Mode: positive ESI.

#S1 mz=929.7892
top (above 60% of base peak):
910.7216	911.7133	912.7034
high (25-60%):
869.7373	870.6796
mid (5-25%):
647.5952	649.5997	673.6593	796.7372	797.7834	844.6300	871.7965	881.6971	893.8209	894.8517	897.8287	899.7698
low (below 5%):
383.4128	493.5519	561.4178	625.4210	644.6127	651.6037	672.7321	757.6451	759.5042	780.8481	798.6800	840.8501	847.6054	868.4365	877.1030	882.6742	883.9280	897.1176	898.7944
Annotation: Ion formula probably C57H105N2O7+. This ion alone may not settle the call. tR 1521 s.

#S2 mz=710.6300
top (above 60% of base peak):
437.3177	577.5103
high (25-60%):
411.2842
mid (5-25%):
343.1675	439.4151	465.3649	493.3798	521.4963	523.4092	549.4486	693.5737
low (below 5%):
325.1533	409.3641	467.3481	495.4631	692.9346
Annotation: Ion formula C43H84NO6+; adduct and structure open. This scan alone may not settle the call. Some main peaks are unassigned, so the spectrum may be mixed. tR 1523 s.

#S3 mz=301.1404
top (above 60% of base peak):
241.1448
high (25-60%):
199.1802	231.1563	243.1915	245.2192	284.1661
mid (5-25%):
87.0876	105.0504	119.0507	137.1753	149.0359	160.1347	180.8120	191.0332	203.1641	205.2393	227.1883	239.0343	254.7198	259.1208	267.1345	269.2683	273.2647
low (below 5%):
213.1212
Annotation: Ion formula probably C16H22NaO4+. This scan alone may not settle the call. Some main peaks are unassigned, so the spectrum may be mixed. tR 1523 s.

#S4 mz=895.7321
top (above 60% of base peak):
613.5335	639.5667 [C41H76NaO3+]
high (25-60%):
319.2263 [C20H31O3+]	614.5216	615.5524	837.7122
mid (5-25%):
293.2844 [C20H37O+]	320.2286	467.4410	577.5993	599.6102	611.5276	612.5421	623.5358 [C40H72NaO3+]	624.5643	637.4623	638.5374	640.5226	715.7737	733.7936	810.6928	835.6519	836.6918	877.8235
low (below 5%):
466.5242	597.6091	641.5743
Annotation: Ion formula probably C55H100NaO7+. This scan alone may not settle the call. Estimated probability 0.79. tR 1524 s.

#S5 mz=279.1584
top (above 60% of base peak):
149.0232 [C8H5O3+ (loss of C8H18O)]
mid (5-25%):
95.0854 [C7H11+ (loss of C9H12O4)]	109.1009 [C8H13+ (loss of C8H10O4)]
low (below 5%):
262.1807
Annotation: Tentatively Dibutyl phthalate, CCCCOC(=O)c1ccccc1C(=O)OCCCC or a related isomer (C16H22O4, [M+H]+). Class: Benzene and substituted derivatives. Estimated probability 0.52. tR 1529 s.
Possible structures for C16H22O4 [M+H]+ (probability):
- 0.52 Dibutyl phthalate, CCCCOC(=O)c1ccccc1C(=O)OCCCC
- 0.07 Diisobutyl phthalate, CC(C)COC(=O)c1ccccc1C(=O)OCC(C)C
- 0.05 MEHP, CCCCC(CC)COC(=O)c1ccccc1C(=O)O
- 0.36 none of these

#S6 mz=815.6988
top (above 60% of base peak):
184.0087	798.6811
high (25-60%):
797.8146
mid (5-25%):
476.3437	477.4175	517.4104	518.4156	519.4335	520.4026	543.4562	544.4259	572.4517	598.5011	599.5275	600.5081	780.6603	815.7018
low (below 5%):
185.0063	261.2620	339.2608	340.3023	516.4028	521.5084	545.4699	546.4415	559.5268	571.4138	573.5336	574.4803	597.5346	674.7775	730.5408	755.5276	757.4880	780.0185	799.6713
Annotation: Ion formula probably C47H96N2O6P+. This scan alone may not settle the call. tR 1537 s.

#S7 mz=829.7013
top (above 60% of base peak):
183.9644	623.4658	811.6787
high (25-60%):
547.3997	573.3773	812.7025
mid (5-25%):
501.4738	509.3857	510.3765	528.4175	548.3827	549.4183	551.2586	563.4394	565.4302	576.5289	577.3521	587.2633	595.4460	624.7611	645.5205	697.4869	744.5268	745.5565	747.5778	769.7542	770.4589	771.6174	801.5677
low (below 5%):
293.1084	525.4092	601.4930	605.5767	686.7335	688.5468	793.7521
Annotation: Ion formula probably C51H93N2O6+. This ion alone may not settle the call. tR 1538 s.

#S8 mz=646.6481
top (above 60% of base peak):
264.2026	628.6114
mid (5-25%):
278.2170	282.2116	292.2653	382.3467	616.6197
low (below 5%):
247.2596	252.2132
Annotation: Ion formula C43H84NO2+; adduct and structure open. This scan alone may not settle the call. tR 1540 s.

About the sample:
Instrument: LTQ Velos ETD
Sample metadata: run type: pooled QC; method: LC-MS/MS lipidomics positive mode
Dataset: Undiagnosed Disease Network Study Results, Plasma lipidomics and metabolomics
